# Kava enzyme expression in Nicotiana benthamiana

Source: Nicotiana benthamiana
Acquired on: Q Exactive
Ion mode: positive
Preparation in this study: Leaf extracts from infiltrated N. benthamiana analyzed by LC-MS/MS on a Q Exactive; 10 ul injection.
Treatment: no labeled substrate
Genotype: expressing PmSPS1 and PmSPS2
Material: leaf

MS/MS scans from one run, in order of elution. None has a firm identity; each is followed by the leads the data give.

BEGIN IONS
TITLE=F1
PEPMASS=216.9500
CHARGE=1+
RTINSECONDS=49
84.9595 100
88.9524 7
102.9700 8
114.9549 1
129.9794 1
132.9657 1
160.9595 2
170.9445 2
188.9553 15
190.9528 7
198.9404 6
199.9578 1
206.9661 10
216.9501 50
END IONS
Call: Likely inorganic or metal-containing ion.

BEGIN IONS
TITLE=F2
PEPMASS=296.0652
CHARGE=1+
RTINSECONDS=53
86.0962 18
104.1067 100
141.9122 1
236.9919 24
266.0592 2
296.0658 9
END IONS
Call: Likely Glycero-3-phosphocholine, C[N+](C)(C)CCOP(=O)([O-])OCC(O)CO (C8H20NO6P, [M+K]+). Likely class: Glycerophospholipids.
Candidates for C8H20NO6P [M+K]+, with the chance of each: Glycero-3-phosphocholine, C[N+](C)(C)CCOP(=O)([O-])OCC(O)CO 0.87; something else 0.13
Peaks: 296.0658 C8H20KNO6P+ precursor; 236.9919 C5H11KO6P+ (piece *CCOP(=O)([O-])OCC(O)CO); 104.1067 C5H14NO+ choline; 86.0962 C5H12N+

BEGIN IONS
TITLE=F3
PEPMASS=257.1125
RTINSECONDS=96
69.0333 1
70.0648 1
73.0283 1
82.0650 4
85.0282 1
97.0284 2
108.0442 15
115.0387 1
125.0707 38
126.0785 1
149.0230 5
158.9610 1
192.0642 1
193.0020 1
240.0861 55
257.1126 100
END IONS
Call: [M+H]+ of C11H16N2O5; best candidate, uncertain: 1-(beta-Ribofuranosyl)-1,4-dihydronicotinamide, NC(=O)C1=CN(C2OC(CO)C(O)C2O)C=CC1.
Candidates for C11H16N2O5 [M+H]+, with the chance of each: 1-(beta-Ribofuranosyl)-1,4-dihydronicotinamide, NC(=O)C1=CN(C2OC(CO)C(O)C2O)C=CC1 0.59; NC(=O)C1=CN(C2(O)COC(CO)C2O)C=CC1 0.03; something else 0.38
Peaks: 257.1126 C11H17N2O5+ precursor; 240.0861 C11H14NO5+ (NH3 lost); 149.0230 C8H5O3+ (C3H12N2O2 lost); 125.0707 C6H9N2O+ (C5H8O4 lost); 108.0442 C6H6NO+ (C5H11NO4 lost); 97.0284 C5H5O2+ (C6H12N2O3 lost); 82.0650 C5H8N+ (C6H9NO5 lost)

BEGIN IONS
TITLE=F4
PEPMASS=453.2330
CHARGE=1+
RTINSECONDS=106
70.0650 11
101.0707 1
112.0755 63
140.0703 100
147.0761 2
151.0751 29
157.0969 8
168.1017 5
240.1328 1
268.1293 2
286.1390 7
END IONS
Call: Candidate ion formulas, none certain: C21H33N4O7+ 0.61. The first would be C21H32N4O7 as [M+H]+. Assuming C21H33N4O7+: assigned ions: 286.1390 C12H20N3O5+, 168.1017 C9H14NO2+, 157.0969 C7H13N2O2+, 151.0751 C9H11O2+, 140.0703 C7H10NO2+, 112.0755 C6H10NO+, 70.0650 C4H8N+. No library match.

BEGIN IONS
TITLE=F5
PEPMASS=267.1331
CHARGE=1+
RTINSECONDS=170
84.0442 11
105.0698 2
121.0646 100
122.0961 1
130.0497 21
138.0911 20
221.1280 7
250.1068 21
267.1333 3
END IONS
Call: Likely gamma-glutamyltyramine, NC(CCC(=O)NCCc1ccc(O)cc1)C(=O)O (C13H18N2O4, [M+H]+). Likely class: Carboxylic acids and derivatives.
Candidates for C13H18N2O4 [M+H]+, with the chance of each: gamma-glutamyltyramine, NC(CCC(=O)NCCc1ccc(O)cc1)C(=O)O 0.72; NC(=O)CCC(NCCc1ccc(O)cc1)C(=O)O 0.03; something else 0.25
Peaks: 267.1333 C13H19N2O4+ precursor; 250.1068 C13H16NO4+ (NH3 lost); 221.1280 C12H17N2O2+ (CH2O2 lost); 138.0911 C8H12NO+ (piece *NCCc1ccc(O)cc1); 130.0497 C5H8NO3+ (piece *C(=O)CCC(N)C(=O)O); 121.0646 C8H9O+ (piece *CCc1ccc(O)cc1); 84.0442 C4H6NO+ (C9H13NO3 lost)

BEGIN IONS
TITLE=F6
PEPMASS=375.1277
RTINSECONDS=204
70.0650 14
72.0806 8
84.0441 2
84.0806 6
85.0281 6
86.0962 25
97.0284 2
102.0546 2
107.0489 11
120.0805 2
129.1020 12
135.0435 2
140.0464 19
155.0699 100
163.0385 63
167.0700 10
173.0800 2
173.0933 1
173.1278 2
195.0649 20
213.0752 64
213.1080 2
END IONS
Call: Losses from the precursor: C6H10O5 to 213.0752, C6H12O6 to 195.0649. Low-mass fragments fit 167.0700 C9H11O3+, 155.0699 C8H11O3+, 129.1020 C6H13N2O+, 107.0489 C7H7O+, 86.0962 C5H12N+, 85.0281 C4H5O2+, 84.0806 C5H10N+, 72.0806 C4H10N+, 70.0650 C4H8N+. Possible markers: 86.0962 (leucine or isoleucine immonium). Formula: undetermined. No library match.

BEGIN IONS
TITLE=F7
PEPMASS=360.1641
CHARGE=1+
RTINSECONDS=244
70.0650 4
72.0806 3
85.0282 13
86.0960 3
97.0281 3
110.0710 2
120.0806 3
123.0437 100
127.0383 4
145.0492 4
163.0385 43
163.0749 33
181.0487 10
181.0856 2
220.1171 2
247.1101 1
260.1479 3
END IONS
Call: [M+NH4]+ of C16H22O8; a weak lead is CC(=O)CCc1ccc(OC2OC(CO)C(O)C(O)C2O)c(O)c1 or something close to it. Likely class: Organooxygen compounds.
Candidates for C16H22O8 [M+NH4]+, with the chance of each: Myzodendrone, CC(=O)CCc1ccc(O)c(OC2OC(CO)C(O)C(O)C2O)c1 0.16; CC(=O)CCc1ccc(OC2OC(CO)C(O)C(O)C2O)c(O)c1 0.08; something else 0.76
Peaks: 181.0487 C9H9O4+ (C7H17NO4 lost); 163.0749 C10H11O2+ (C6H15NO6 lost); 163.0385 C9H7O3+ (C7H19NO5 lost); 145.0492 C6H9O4+; 127.0383 C6H7O3+; 123.0437 C7H7O2+; 85.0282 C4H5O2+

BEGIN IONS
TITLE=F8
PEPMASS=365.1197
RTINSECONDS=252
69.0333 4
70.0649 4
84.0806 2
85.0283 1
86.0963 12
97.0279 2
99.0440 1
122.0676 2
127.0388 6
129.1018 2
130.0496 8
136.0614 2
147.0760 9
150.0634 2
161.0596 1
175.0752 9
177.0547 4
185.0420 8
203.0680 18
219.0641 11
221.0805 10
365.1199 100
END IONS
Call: Losses from the precursor: C6H10O5 to 203.0680. Low-mass fragments fit 147.0760 C5H11N2O3+, 136.0614 C5H6N5+, 130.0496 C5H8NO3+, 129.1018 C6H13N2O+, 127.0388 C6H7O3+, 99.0440 C5H7O2+, 97.0279 C5H5O2+, 86.0963 C5H12N+, 85.0283 C4H5O2+, 84.0806 C5H10N+, 70.0649 C4H8N+, 69.0333 C4H5O+. Possible markers: 86.0963 (leucine or isoleucine immonium), 70.0649 (proline immonium). Candidate ion formulas, none certain: C14H17N6O6+ 0.38. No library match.

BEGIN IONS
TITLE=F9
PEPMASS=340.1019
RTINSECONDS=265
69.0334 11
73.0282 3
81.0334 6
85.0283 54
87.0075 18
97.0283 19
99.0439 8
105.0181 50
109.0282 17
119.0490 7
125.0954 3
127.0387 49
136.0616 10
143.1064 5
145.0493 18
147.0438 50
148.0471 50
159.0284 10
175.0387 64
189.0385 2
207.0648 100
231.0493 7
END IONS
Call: Best ion formula, uncertain: C15H18NO8+. A better scan would help confirm this.
Peaks: 231.0493 C9H11O7+ (C6H7NO lost); 207.0648 C11H11O4+ (C4H7NO4 lost); 175.0387 C10H7O3+ (C5H11NO5 lost); 159.0284 C6H7O5+ (C9H11NO3 lost); 147.0438 C9H7O2+ (C6H11NO6 lost); 145.0493 C6H9O4+ (C9H9NO4 lost); 127.0387 C6H7O3+; 119.0490 C8H7O+; 109.0282 C6H5O2+; 105.0181 C3H5O4+; 99.0439 C5H7O2+; 97.0283 C5H5O2+; 87.0075 C3H3O3+; 85.0283 C4H5O2+; 81.0334 C5H5O+; 69.0334 C4H5O+

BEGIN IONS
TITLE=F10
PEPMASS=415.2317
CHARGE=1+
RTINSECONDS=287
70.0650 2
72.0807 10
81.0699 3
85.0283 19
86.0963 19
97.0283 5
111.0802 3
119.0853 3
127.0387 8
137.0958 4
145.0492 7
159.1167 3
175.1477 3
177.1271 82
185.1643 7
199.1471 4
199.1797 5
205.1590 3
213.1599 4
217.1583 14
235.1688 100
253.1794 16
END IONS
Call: Losses from the precursor: C6H10O5 to 253.1794, C6H12O6 to 235.1688. Low-mass fragments fit 145.0492 C6H9O4+, 127.0387 C6H7O3+, 97.0283 C5H5O2+, 86.0963 C5H12N+, 85.0283 C4H5O2+, 72.0807 C4H10N+. Possible markers: 86.0963 (leucine or isoleucine immonium). Formula: undetermined. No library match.

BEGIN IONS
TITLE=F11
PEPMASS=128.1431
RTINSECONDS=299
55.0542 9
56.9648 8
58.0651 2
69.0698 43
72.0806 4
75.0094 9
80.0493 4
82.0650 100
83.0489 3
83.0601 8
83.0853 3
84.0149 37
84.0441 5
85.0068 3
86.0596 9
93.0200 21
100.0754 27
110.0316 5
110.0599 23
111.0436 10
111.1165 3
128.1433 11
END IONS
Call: Ion formula C8H18N+; adduct and structure open.

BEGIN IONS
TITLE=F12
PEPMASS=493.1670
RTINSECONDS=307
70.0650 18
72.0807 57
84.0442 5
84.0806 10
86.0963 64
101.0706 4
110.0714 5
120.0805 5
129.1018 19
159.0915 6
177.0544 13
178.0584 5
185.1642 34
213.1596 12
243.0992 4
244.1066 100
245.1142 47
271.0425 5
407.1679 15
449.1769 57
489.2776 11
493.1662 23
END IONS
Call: Losses from the precursor: CO2 to 449.1769, C3H2O3 to 407.1679. Low-mass fragments fit 159.0915 C10H11N2+, 129.1018 C6H13N2O+, 120.0805 C8H10N+, 110.0714 C5H8N3+, 86.0963 C5H12N+, 84.0806 C5H10N+, 84.0442 C4H6NO+, 72.0807 C4H10N+, 70.0650 C4H8N+. Possible markers: 86.0963 (leucine or isoleucine immonium), 70.0650 (proline immonium). Formula: undetermined. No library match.

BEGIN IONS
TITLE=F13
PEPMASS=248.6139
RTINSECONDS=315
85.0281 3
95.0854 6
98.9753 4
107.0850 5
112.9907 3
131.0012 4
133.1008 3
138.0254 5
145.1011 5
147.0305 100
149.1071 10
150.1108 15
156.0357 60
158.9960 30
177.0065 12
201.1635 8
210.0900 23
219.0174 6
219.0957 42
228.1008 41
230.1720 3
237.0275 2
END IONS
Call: Formula: undetermined. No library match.

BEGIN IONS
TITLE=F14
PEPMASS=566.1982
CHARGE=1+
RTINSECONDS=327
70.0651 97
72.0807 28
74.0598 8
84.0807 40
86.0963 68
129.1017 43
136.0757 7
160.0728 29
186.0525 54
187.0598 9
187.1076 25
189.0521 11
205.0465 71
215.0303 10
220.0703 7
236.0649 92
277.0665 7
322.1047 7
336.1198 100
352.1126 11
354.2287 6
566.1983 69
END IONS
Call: Best ion formula, uncertain: C28H33NNaO10+. Another ion of the same compound would help confirm this.
Peaks: 566.1983 C28H33NNaO10+ precursor; 352.1126 C15H21NaO8+•; 336.1198 C18H19NNaO4+; 322.1047 C17H17NNaO4+; 236.0649 C10H13NaO5+•; 215.0303 C10H8NaO4+; 205.0465 C9H10NaO4+; 189.0521 C9H10NaO3+; 187.0598 C8H11O5+; 186.0525 C9H9NNaO2+; 160.0728 C8H11NNaO+; 136.0757 C8H10NO+; 86.0963 C5H12N+; 84.0807 C5H10N+; 74.0598 C3H8NO+; 72.0807 C4H10N+; 70.0651 C4H8N+

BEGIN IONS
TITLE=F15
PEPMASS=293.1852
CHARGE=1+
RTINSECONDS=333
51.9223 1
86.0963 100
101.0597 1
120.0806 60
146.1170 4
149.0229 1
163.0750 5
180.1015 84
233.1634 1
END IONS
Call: Likely COC(=O)C(Cc1ccccc1)NC(=O)C(N)CC(C)C or a close isomer (C16H24N2O3, [M+H]+). Likely class: Carboxylic acids and derivatives.
Candidates for C16H24N2O3 [M+H]+, with the chance of each: COC(=O)C(Cc1ccccc1)NC(=O)C(N)CC(C)C 0.70; something else 0.30
Peaks: 180.1015 C10H14NO2+ (C6H11NO lost); 163.0750 C10H11O2+ (C6H14N2O lost); 120.0806 C8H10N+ (C8H15NO3 lost); 86.0963 C5H12N+

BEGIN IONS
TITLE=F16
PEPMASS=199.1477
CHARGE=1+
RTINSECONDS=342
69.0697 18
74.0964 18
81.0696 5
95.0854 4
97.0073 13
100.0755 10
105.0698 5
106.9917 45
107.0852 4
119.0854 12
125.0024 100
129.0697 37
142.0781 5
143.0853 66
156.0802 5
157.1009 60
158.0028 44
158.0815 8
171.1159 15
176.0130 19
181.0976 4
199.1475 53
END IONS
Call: Ion formula C15H19+; adduct and structure open.

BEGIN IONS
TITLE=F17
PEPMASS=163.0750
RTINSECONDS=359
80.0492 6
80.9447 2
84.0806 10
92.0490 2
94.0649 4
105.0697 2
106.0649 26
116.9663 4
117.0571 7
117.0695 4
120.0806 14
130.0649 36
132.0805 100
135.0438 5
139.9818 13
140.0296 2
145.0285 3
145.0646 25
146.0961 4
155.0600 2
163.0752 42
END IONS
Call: Losses from the precursor: H2O to 145.0646. Low-mass fragments fit 106.0649 C7H8N+, 84.0806 C5H10N+. Formula: undetermined. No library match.

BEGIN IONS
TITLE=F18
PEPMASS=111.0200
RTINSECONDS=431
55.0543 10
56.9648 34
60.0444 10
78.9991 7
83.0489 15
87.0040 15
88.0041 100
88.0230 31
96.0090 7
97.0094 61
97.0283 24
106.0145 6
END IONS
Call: Formula: undetermined. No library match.

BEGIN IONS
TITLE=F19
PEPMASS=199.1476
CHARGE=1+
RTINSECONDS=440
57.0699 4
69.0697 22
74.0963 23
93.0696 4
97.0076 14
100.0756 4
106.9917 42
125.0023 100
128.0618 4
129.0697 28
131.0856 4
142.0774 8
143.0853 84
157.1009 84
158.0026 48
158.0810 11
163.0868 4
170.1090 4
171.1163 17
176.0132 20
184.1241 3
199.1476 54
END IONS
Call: Ion formula C15H19+; adduct and structure open.

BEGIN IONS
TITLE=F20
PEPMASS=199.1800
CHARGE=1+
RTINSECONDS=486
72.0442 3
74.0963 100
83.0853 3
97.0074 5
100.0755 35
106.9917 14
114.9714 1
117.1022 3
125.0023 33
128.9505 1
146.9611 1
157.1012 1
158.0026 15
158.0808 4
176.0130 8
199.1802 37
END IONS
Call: Best ion formula, uncertain: C11H23N2O+. Possibly formed in the source.
Peaks: 199.1802 C11H23N2O+ precursor; 100.0755 C5H10NO+ (C6H13N lost); 74.0963 C4H12N+ (C7H11NO lost)
